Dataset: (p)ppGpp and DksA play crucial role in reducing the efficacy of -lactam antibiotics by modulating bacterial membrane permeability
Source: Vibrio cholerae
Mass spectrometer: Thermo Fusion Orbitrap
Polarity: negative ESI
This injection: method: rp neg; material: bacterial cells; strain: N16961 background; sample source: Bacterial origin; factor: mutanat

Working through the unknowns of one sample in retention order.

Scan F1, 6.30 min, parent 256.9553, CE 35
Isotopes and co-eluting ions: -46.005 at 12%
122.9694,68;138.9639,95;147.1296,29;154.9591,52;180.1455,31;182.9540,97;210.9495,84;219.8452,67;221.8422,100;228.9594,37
Reads as inorganic or metal-containing ion. (p = 0.80)

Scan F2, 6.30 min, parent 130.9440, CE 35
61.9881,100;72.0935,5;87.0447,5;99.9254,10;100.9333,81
Reads as inorganic or metal-containing ion. (p = 0.80) The spectrum may be mixed.

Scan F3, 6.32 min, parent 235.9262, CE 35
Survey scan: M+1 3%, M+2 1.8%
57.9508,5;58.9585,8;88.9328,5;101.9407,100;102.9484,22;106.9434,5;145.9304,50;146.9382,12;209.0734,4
Reads as inorganic or metal-containing ion. (p = 0.80)

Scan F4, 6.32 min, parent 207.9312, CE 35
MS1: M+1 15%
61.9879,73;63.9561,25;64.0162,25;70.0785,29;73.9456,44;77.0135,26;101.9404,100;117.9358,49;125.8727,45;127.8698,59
Reads as inorganic or metal-containing ion. (p = 0.80)

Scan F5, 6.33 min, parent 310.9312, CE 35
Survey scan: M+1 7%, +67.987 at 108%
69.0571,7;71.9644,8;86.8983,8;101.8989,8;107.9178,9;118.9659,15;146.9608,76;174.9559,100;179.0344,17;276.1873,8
Reads as inorganic or metal-containing ion. (p = 0.80)

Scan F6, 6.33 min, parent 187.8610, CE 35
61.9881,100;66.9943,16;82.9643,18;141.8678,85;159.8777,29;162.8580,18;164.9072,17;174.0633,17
Reads as inorganic or metal-containing ion. (p = 0.80)

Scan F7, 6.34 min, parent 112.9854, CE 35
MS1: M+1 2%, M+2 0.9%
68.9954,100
Tentatively Trifluoroacetic acid, O=C(O)C(F)(F)F or a related isomer (C2HF3O2, [M-H]-). Likely class: Carboxylic acids and derivatives. (p = 0.52).
Peak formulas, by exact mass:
68.9954 CF3- (loss of CO2)
Possible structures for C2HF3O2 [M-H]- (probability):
0.49 Trifluoroacetic acid, O=C(O)C(F)(F)F
0.51 something else

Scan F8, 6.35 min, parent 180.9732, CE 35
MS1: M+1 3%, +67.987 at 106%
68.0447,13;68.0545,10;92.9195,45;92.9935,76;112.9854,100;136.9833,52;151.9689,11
[M-H+HCOONa]- of C2HF3O2, probably Trifluoroacetic acid, O=C(O)C(F)(F)F. This ion alone may not settle the call. (p = 0.74).
Peak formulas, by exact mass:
112.9854 C2F3O2- (loss of CHNaO2)
136.9833 C2HF3NaO2- (loss of CO2)

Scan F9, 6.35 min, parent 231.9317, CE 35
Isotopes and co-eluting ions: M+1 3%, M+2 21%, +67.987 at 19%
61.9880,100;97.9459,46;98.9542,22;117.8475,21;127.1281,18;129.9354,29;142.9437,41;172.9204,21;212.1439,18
Reads as inorganic or metal-containing ion. (p = 0.80)

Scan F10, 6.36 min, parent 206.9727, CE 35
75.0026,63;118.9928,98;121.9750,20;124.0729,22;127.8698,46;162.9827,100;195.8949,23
Reads as inorganic or metal-containing ion. A better scan would help confirm this. (p = 0.78)

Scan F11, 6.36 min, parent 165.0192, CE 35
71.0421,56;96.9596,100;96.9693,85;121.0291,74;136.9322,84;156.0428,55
Tentative composition C8H5O4-. Much of the strong signal is not assigned to this ion. The spectrum may be mixed.

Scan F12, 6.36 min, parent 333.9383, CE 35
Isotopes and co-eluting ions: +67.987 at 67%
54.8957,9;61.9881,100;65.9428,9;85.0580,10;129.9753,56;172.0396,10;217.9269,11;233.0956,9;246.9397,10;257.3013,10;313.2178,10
Reads as salt cluster ion (C4NO7F6Na2-). A better scan would help confirm this. (p = 0.94)

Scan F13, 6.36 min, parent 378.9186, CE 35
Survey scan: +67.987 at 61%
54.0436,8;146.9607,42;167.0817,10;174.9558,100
Reads as inorganic or metal-containing ion. (p = 0.65)

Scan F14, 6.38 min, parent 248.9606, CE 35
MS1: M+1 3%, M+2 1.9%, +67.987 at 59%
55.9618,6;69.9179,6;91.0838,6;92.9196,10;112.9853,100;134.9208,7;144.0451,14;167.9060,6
Reads as inorganic or metal-containing ion. (p = 0.65)

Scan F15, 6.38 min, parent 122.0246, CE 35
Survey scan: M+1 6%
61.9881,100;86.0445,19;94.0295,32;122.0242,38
Tentative composition C6H4NO2-. A better scan would help confirm this. Much of the strong signal is not assigned to this ion.

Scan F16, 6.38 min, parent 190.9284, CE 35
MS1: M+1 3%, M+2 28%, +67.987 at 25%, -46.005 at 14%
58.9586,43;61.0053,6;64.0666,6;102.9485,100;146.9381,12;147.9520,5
Reads as inorganic or metal-containing ion. (p = 0.80)

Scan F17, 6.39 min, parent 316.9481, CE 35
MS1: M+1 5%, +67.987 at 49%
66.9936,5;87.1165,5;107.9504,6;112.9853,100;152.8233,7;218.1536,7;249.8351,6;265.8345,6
Reads as inorganic or metal-containing ion. (p = 0.65)

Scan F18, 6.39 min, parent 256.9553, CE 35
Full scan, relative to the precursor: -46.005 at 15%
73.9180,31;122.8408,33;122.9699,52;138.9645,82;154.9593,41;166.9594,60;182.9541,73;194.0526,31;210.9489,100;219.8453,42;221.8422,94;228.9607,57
Reads as inorganic or metal-containing ion. (p = 0.80)

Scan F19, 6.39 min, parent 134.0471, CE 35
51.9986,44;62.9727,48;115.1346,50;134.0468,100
Tentative composition C5H4N5-. A better scan would help confirm this. Much of the strong signal is not assigned to this ion.
